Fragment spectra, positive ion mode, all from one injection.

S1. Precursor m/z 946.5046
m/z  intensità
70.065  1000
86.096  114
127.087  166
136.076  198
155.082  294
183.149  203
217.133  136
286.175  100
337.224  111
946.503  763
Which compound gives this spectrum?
Ion formula probably C48H68N9O11+. Likely class: Carboxylic acids and derivatives. Retention time: 4.7 min.
Fragment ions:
m/z 946.503 C48H68N9O11+ (precursor)
m/z 337.224 C17H29N4O3+
m/z 286.175 C13H24N3O4+
m/z 217.133 C13H17N2O+
m/z 183.149 C10H19N2O+
m/z 155.082 C7H11N2O2+
m/z 136.076 C8H10NO+
m/z 127.087 C6H11N2O+
m/z 86.096 C5H12N+
m/z 70.065 C4H8N+

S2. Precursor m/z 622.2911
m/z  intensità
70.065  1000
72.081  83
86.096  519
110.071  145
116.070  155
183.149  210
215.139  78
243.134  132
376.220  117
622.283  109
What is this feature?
Fragments with one fitting formula: 116.070 C5H10NO2+, 110.071 C5H8N3+, 86.096 C5H12N+, 72.081 C4H10N+, 70.065 C4H8N+. Often a marker: 86.096 (leucine or isoleucine immonium), 70.065 (proline immonium); isomers are possible. Tentative formulas, best first: C23H45N5NaO13+ 0.23. Retention time: 4.7 min.

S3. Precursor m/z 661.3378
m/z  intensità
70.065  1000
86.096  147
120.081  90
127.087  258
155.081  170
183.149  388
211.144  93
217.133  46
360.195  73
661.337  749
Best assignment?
Ion formula probably C32H49N6O7S+. Retention time: 4.8 min.
Fragment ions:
m/z 661.337 C32H49N6O7S+ (precursor)
m/z 217.133 C13H17N2O+
m/z 211.144 C11H19N2O2+
m/z 183.149 C10H19N2O+
m/z 155.081 C7H11N2O2+
m/z 127.087 C6H11N2O+
m/z 120.081 C8H10N+
m/z 86.096 C5H12N+
m/z 70.065 C4H8N+

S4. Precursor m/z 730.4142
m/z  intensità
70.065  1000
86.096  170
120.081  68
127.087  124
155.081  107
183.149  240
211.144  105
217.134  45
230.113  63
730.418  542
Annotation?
Fragments with one fitting formula: 155.081 C7H11N2O2+, 127.087 C6H11N2O+, 120.081 C8H10N+, 86.096 C5H12N+, 70.065 C4H8N+. Often a marker: 86.096 (leucine or isoleucine immonium), 70.065 (proline immonium); isomers are possible. Retention time: 4.8 min.

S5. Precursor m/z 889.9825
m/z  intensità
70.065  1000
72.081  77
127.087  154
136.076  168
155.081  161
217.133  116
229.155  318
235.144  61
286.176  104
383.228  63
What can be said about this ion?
Fragments with one fitting formula: 155.081 C7H11N2O2+, 136.076 C8H10NO+, 127.087 C6H11N2O+, 72.081 C4H10N+, 70.065 C4H8N+. Often a marker: 136.076 (tyrosine immonium), 70.065 (proline immonium); isomers are possible. Retention time: 4.8 min.

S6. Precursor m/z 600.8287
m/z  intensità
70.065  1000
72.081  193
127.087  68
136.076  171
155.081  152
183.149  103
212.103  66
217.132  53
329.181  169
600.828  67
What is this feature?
Fragments with one fitting formula: 155.081 C7H11N2O2+, 136.076 C8H10NO+, 127.087 C6H11N2O+, 72.081 C4H10N+, 70.065 C4H8N+. Often a marker: 136.076 (tyrosine immonium), 70.065 (proline immonium); isomers are possible. Retention time: 4.9 min.

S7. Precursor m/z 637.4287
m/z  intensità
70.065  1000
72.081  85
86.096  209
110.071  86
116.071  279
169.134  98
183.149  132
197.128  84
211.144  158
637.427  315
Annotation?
Fragments with one fitting formula: 169.134 C9H17N2O+, 116.071 C5H10NO2+, 110.071 C5H8N3+, 86.096 C5H12N+, 72.081 C4H10N+, 70.065 C4H8N+. Often a marker: 86.096 (leucine or isoleucine immonium), 70.065 (proline immonium); isomers are possible. Tentative formulas, best first: C32H57N6O7+ 0.34. Retention time: 4.9 min.

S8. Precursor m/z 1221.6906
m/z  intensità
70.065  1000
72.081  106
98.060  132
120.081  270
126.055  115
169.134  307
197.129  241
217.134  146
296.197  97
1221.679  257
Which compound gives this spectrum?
Fragments with one fitting formula: 169.134 C9H17N2O+, 126.055 C6H8NO2+, 120.081 C8H10N+, 98.060 C5H8NO+, 72.081 C4H10N+, 70.065 C4H8N+. Often a marker: 120.081 (phenylalanine immonium), 70.065 (proline immonium); isomers are possible. Retention time: 5.0 min.

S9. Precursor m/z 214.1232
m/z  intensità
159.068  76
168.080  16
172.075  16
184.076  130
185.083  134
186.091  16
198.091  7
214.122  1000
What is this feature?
Mass differences fit C2H4 to 186.091, C3H6 to 172.075, C2H6O to 168.080. Tentative formulas, best first: C14H16NO+ 0.88. The first would be C14H15NO as [M+H]+. If C14H16NO+: fragments: 198.091 C13H12NO+, 186.091 C12H12NO+, 184.076 C12H10NO+, 172.075 C11H10NO+, 168.080 C12H10N+. Retention time: 5.0 min.

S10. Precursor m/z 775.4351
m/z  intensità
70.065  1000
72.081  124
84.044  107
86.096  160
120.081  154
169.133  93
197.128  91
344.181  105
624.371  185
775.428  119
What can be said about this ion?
Fragments with one fitting formula: 169.133 C9H17N2O+, 120.081 C8H10N+, 86.096 C5H12N+, 84.044 C4H6NO+, 72.081 C4H10N+, 70.065 C4H8N+. Often a marker: 120.081 (phenylalanine immonium), 86.096 (leucine or isoleucine immonium), 70.065 (proline immonium); isomers are possible. Retention time: 5.1 min.

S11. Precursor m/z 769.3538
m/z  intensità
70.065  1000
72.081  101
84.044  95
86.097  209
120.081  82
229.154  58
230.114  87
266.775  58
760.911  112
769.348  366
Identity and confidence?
Likely formula C39H50N6O9 ([M+Na]+, ion C39H50N6NaO9+). Likely class: Polypeptides. A better scan would help confirm this. Retention time: 5.1 min.
Fragment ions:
m/z 769.348 C39H50N6NaO9+ (precursor)
m/z 230.114 C9H16N3O4+
m/z 229.154 C11H21N2O3+
m/z 120.081 C8H10N+
m/z 86.097 C5H12N+
m/z 84.044 C4H6NO+
m/z 72.081 C4H10N+
m/z 70.065 C4H8N+

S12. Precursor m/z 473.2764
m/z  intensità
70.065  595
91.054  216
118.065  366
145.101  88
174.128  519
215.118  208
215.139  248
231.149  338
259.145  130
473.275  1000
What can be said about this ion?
Ion formula probably C25H37N4O5+. Retention time: 5.1 min.
Fragment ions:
m/z 473.275 C25H37N4O5+ (precursor)
m/z 259.145 C15H19N2O2+
m/z 231.149 C14H19N2O+
m/z 215.139 C10H19N2O3+
m/z 215.118 C13H15N2O+
m/z 174.128 C12H16N+
m/z 145.101 C11H13+
m/z 118.065 C8H8N+
m/z 91.054 C7H7+
m/z 70.065 C4H8N+

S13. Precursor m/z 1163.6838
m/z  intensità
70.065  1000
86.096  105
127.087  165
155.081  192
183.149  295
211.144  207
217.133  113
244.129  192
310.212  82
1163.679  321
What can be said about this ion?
Fragments with one fitting formula: 155.081 C7H11N2O2+, 127.087 C6H11N2O+, 86.096 C5H12N+, 70.065 C4H8N+. Often a marker: 70.065 (proline immonium); isomers are possible. Retention time: 5.2 min.

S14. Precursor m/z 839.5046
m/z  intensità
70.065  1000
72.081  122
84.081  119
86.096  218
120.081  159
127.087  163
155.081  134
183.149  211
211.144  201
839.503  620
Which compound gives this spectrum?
Fragments with one fitting formula: 155.081 C7H11N2O2+, 127.087 C6H11N2O+, 120.081 C8H10N+, 86.096 C5H12N+, 84.081 C5H10N+, 72.081 C4H10N+, 70.065 C4H8N+. Often a marker: 120.081 (phenylalanine immonium), 86.096 (leucine or isoleucine immonium), 70.065 (proline immonium); isomers are possible. Retention time: 5.2 min.

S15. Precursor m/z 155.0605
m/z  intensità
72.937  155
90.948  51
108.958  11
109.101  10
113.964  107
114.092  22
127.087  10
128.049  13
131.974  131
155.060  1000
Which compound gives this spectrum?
Fragments with one fitting formula: 128.049 C9H6N+. Retention time: 5.2 min.

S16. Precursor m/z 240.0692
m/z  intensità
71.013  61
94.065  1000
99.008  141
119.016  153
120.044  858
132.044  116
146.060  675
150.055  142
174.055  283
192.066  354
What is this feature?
[M+H]+ of C11H13NO3S; best candidate, uncertain: Thiobutacin, CSC(CC(=O)c1ccccc1N)C(=O)O. Retention time: 5.2 min.
Fragment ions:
m/z 192.066 C10H10NO3+ (CH4S lost)
m/z 174.055 C10H8NO2+ (CH6OS lost)
m/z 150.055 C8H8NO2+ (C3H6OS lost)
m/z 146.060 C9H8NO+ (C2H6O2S lost)
m/z 132.044 C8H6NO+
m/z 120.044 C7H6NO+
m/z 119.016 C4H7O2S+
m/z 99.008 C4H3O3+
m/z 94.065 C6H8N+
m/z 71.013 C3H3O2+
Structure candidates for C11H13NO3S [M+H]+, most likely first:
0.67 Thiobutacin, CSC(CC(=O)c1ccccc1N)C(=O)O
0.06 4-anilino-2-methylsulfanyl-4-oxobutanoic acid, CSC(CC(=O)Nc1ccccc1)C(=O)O
0.27 other

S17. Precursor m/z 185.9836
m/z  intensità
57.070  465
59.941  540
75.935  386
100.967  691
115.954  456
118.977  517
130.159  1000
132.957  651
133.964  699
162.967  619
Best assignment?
Likely inorganic or metal-containing ion. Retention time: 5.8 min.

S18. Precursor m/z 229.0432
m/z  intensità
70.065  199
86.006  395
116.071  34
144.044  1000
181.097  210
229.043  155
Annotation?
[M+H]+ of C12H8N2OS, probably Indothiazinone, O=C(c1nccs1)c1c[nH]c2ccccc12. Likely class: Indoles and derivatives. Retention time: 5.8 min.
Fragment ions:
m/z 229.043 C12H9N2OS+ (precursor)
m/z 144.044 C9H6NO+ (C3H3NS lost)
m/z 86.006 C3H4NS+
Structure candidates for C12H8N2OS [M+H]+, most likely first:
0.79 Indothiazinone, O=C(c1nccs1)c1c[nH]c2ccccc12
0.21 other

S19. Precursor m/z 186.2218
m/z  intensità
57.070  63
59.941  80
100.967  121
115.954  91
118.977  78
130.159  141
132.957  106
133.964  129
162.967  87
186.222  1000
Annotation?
Ion formula C12H28N+; adduct and structure open. Retention time: 5.8 min.

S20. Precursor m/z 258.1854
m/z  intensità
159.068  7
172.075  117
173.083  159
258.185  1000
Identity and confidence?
Likely formula C17H23NO ([M+H]+, ion C17H24NO+). Retention time: 6.1 min.
Fragment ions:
m/z 258.185 C17H24NO+ (precursor)
m/z 173.083 C11H11NO+•
m/z 172.075 C11H10NO+ (C6H14 lost)
Structure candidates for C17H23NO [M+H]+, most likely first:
0.28 Schinifoline, CCCCCCCc1cc(=O)c2ccccc2n1C
0.10 3-heptyl-2-methyl-1H-quinolin-4-one, CCCCCCCc1c(C)[nH]c2ccccc2c1=O
0.05 2-(4-methylheptyl)-1H-quinolin-4-one, CCCC(C)CCCc1cc(=O)c2ccccc2[nH]1
0.04 HMHQ, CCCCCCCc1[nH]c2ccccc2c(=O)c1C
0.53 other

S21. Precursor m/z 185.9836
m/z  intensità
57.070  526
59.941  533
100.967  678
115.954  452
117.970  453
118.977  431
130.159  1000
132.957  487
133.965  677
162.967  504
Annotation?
Likely inorganic or metal-containing ion. Retention time: 6.1 min.

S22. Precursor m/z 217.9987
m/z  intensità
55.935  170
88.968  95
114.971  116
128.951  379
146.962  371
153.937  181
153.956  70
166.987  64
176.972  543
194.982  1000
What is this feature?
Likely inorganic or metal-containing ion. Retention time: 6.2 min.

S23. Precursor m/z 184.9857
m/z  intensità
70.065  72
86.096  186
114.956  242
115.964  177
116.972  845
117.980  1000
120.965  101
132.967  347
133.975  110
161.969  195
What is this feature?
Likely inorganic or metal-containing ion. Retention time: 6.3 min.

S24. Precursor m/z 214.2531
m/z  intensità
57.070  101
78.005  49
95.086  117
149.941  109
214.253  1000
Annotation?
Ion formula C14H32N+; adduct and structure open. Retention time: 6.4 min.

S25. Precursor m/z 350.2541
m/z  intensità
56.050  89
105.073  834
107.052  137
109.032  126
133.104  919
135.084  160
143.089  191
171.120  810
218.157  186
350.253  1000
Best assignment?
Fragments with one fitting formula: 56.050 C3H6N+. Tentative formulas, best first: C18H40NOS2+ 0.10. Retention time: 6.4 min.

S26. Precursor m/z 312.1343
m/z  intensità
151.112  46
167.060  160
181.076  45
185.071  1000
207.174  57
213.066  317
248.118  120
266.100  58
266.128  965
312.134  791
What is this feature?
[M+H]+ of C17H17N3O3; best candidate, uncertain: CC(C)C(NC(=O)c1cc2c(cn1)[nH]c1ccccc12)C(=O)O. Retention time: 6.4 min.
Fragment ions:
m/z 312.134 C17H18N3O3+ (precursor)
m/z 266.128 C16H16N3O+ (CH2O2 lost)
m/z 248.118 C16H14N3+ (CH2O2 + H2O lost)
m/z 213.066 C12H9N2O2+ (C5H9NO lost)
m/z 185.071 C11H9N2O+
m/z 181.076 C12H9N2+
m/z 167.060 C11H7N2+
Structure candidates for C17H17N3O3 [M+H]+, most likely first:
0.55 CC(C)C(NC(=O)c1cc2c(cn1)[nH]c1ccccc12)C(=O)O
0.05 CC(C)C(NC(=O)c1nccc2c1[nH]c1ccccc12)C(=O)O (in silico)
0.40 other

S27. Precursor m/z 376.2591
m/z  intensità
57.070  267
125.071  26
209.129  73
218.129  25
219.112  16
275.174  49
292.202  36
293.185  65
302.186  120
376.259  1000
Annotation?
[M+H]+ of C21H33N3O3, probably CC(C)(C)C(=O)Nc1cc(NC(=O)C(C)(C)C)cc(NC(=O)C(C)(C)C)c1. Likely class: Benzene and substituted derivatives. Retention time: 6.5 min.
Fragment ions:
m/z 376.259 C21H34N3O3+ (precursor)
m/z 302.186 C17H24N3O2+ (C4H10O lost)
m/z 293.185 C16H25N2O3+ (C5H9N lost)
m/z 292.202 C16H26N3O2+ (C5H8O lost)
m/z 219.112 C12H15N2O2+
m/z 218.129 C12H16N3O+
m/z 209.129 C11H17N2O2+
m/z 125.071 C6H9N2O+
m/z 57.070 C4H9+
Structure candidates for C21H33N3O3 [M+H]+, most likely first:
0.75 CC(C)(C)C(=O)Nc1cc(NC(=O)C(C)(C)C)cc(NC(=O)C(C)(C)C)c1
0.25 other

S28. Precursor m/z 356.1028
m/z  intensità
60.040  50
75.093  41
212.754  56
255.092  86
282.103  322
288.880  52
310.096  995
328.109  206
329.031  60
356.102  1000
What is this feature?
[M+H]+ of C21H13N3O3, probably Pityriacitrin B, O=C(O)c1cc2c([nH]c3ccccc32)c(C(=O)c2c[nH]c3ccccc23)n1. Likely class: Harmala alkaloids. Retention time: 6.5 min.
Fragment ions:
m/z 356.102 C21H14N3O3+ (precursor)
m/z 328.109 C20H14N3O2+ (CO lost)
m/z 310.096 C20H12N3O+ (CH2O2 lost)
m/z 282.103 C19H12N3+ (C2H2O3 lost)
m/z 255.092 C18H11N2+
Structure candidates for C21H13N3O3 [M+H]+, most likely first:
0.73 Pityriacitrin B, O=C(O)c1cc2c([nH]c3ccccc32)c(C(=O)c2c[nH]c3ccccc23)n1
0.27 other

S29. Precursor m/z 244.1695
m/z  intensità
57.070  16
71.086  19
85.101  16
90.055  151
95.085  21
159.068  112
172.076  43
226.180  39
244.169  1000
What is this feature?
Likely formula C16H21NO ([M+H]+, ion C16H22NO+). Retention time: 6.5 min.
Fragment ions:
m/z 244.169 C16H22NO+ (precursor)
m/z 172.076 C11H10NO+ (C5H12 lost)
m/z 159.068 C10H9NO+•
m/z 95.085 C7H11+
m/z 85.101 C6H13+
m/z 71.086 C5H11+
m/z 57.070 C4H9+
Structure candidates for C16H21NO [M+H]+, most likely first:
0.44 HHQ, CCCCCCCc1cc(=O)c2ccccc2[nH]1
0.56 other

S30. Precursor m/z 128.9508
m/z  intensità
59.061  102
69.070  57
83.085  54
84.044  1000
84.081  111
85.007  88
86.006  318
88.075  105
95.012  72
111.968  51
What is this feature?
Unassigned. Retention time: 6.5 min.

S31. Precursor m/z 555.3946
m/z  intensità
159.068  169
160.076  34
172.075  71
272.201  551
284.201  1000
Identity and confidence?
Ion formula probably C37H51N2O2+. Retention time: 6.6 min.
Fragment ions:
m/z 284.201 C19H26NO+
m/z 272.201 C18H26NO+
m/z 172.075 C11H10NO+
m/z 159.068 C10H9NO+•

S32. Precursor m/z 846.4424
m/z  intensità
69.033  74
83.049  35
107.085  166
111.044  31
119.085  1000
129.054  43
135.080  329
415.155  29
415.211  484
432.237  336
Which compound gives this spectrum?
Fragments with one fitting formula: 135.080 C9H11O+, 119.085 C9H11+, 107.085 C8H11+, 69.033 C4H5O+. Retention time: 6.7 min.

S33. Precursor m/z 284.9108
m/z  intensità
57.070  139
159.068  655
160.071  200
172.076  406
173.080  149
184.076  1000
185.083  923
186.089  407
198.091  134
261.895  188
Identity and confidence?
Likely inorganic or metal-containing ion. A better scan would help confirm this. Retention time: 6.8 min.

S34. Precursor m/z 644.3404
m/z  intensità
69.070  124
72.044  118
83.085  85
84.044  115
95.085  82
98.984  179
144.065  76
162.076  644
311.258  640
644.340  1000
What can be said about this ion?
Fragments with one fitting formula: 162.076 C6H12NO4+, 144.065 C6H10NO3+, 95.085 C7H11+, 84.044 C4H6NO+, 83.085 C6H11+, 72.044 C3H6NO+, 69.070 C5H9+. Often a marker: 84.044 (glutamate or glutamine fragment); isomers are possible. Tentative formulas, best first: C28H55NO13P+ 0.28; C33H51NNaO10+ 0.08. Retention time: 6.9 min.

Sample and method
Organism: Pseudomonas aeruginosa
Instrument: Q Exactive
Preparation in this study: Overnight LB cultures extracted with ethyl acetate then methanol, methanol, or ethanol; Q Exactive with Vanquish UHPLC, C18 column, positive mode, water/acetonitrile with 0.1% formic acid, data-dependent MS/MS.
Extract: methanol
Material: culture
Medium: Lysogeny Broth (LB)
Strain: isolate VVP8
Health: cystic fibrosis clinical isolate
Project: P aeruginosa specialized metabolome
Keywords: cystic fibrosis, pseudomonas
MassIVE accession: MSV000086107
